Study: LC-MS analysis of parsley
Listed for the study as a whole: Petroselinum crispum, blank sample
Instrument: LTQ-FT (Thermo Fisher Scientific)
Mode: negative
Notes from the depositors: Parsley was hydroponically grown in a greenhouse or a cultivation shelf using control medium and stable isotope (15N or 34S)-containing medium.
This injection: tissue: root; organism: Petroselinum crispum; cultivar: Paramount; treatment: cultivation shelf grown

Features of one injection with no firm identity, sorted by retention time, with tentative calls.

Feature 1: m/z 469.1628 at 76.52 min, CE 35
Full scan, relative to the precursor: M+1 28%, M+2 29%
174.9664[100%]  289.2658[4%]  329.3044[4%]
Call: Tentative composition C23H30ClO8-. This ion alone may not settle the call.

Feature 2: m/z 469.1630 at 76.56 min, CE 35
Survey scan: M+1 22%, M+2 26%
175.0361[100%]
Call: Tentative composition C23H30ClO8-. This ion alone may not settle the call. Some main peaks are unassigned, so the spectrum may be mixed.

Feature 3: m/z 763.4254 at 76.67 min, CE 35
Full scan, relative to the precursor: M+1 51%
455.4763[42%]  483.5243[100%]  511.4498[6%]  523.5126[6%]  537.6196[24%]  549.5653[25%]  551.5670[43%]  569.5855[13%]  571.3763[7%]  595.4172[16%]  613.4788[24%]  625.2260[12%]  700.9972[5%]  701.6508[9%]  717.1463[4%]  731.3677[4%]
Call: Tentative composition C41H63O13-. This scan alone may not settle the call. Some main peaks are unassigned, so the spectrum may be mixed.

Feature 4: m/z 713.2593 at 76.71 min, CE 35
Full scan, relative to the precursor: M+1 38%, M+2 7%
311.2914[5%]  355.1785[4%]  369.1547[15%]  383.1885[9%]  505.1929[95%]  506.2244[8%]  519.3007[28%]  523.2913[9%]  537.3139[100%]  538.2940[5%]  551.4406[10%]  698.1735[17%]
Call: The ion is C40H41O12-. This scan alone may not settle the call. Some main peaks are unassigned, so the spectrum may be mixed.

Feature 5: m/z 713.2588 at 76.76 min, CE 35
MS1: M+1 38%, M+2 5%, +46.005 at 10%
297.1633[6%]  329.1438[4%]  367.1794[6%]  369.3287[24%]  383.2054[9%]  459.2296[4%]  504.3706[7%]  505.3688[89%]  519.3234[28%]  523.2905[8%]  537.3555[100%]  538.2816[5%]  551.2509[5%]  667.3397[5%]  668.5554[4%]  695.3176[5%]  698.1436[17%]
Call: The ion is C40H41O12-. This scan alone may not settle the call. Some main peaks are unassigned, so the spectrum may be mixed.

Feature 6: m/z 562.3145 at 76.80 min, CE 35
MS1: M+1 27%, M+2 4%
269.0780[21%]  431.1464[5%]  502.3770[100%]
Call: Tentative composition C27H49NO9P-. This ion alone may not settle the call. Some main peaks are unassigned, so the spectrum may be mixed.

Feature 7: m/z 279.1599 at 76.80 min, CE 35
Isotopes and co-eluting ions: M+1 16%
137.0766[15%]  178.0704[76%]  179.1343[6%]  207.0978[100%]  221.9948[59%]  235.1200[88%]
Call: Tentative composition C16H23O4-. Some main peaks are unassigned, so the spectrum may be mixed.

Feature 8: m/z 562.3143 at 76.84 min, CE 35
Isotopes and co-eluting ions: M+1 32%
269.0574[21%][C12H14O5P-]  502.2925[100%][C25H45NO7P-]
Call: Tentatively the lipid LPC 18:3 or its isomer PC O-18:3 (C26H48NO7P, [M+HCOO]-).

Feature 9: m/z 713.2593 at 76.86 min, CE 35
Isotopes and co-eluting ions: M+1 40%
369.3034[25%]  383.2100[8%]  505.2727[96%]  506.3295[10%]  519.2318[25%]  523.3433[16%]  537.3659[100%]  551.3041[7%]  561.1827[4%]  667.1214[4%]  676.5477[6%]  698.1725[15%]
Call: The ion is C40H41O12-. This scan alone may not settle the call.

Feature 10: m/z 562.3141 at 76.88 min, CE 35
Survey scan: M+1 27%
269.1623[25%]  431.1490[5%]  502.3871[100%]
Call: Tentative composition C27H49NO9P-. This ion alone may not settle the call. Some main peaks are unassigned, so the spectrum may be mixed.

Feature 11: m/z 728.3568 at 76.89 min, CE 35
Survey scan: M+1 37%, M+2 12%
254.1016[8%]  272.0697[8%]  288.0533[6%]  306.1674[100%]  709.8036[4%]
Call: No confident formula. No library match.

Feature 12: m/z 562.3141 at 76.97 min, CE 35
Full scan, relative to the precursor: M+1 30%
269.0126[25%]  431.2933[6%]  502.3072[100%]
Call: Candidate ion formulas, none certain: C27H49NO9P- (78% of fragment height). Top candidate: [M-H]- of C27H50NO9P. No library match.

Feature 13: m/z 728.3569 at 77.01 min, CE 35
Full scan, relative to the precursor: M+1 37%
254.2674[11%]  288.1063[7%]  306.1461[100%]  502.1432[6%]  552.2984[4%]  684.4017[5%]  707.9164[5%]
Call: No confident formula. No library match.

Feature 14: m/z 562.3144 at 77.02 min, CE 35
269.1202[46%][C20H15N-•]  431.2491[8%]  502.2955[100%][C25H45NO7P-]
Call: Tentative composition C27H49NO9P-. The spectrum may be mixed.

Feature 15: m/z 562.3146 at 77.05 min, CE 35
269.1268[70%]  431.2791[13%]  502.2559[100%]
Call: Candidate ion formulas, none certain: C27H49NO9P- (65% of fragment height). Top candidate: [M-H]- of C27H50NO9P. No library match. The spectrum may be mixed.

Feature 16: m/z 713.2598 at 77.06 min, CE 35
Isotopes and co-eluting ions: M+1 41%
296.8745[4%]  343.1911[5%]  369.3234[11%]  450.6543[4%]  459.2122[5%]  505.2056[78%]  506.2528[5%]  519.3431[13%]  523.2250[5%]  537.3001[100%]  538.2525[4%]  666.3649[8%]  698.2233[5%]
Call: The ion is C40H41O12-. This scan alone may not settle the call.

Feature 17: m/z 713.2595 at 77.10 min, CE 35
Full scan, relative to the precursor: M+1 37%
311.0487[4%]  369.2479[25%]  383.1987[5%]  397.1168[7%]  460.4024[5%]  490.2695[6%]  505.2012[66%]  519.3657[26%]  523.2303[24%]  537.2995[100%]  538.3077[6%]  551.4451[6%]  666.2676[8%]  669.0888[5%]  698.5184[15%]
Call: The ion is C40H41O12-. This scan alone may not settle the call.

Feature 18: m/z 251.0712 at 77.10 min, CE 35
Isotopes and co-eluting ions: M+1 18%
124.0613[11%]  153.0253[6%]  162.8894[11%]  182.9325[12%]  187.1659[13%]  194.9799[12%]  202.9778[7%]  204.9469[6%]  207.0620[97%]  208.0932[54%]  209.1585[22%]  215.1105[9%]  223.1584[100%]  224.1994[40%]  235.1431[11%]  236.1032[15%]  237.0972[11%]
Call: Tentative composition C16H11O3-. This scan alone may not settle the call.

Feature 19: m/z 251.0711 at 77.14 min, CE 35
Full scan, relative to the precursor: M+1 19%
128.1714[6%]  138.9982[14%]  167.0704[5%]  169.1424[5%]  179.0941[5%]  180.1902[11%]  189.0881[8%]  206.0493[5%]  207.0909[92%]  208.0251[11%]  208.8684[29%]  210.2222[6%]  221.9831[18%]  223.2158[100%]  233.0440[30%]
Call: Tentative composition C16H11O3-. This scan alone may not settle the call.
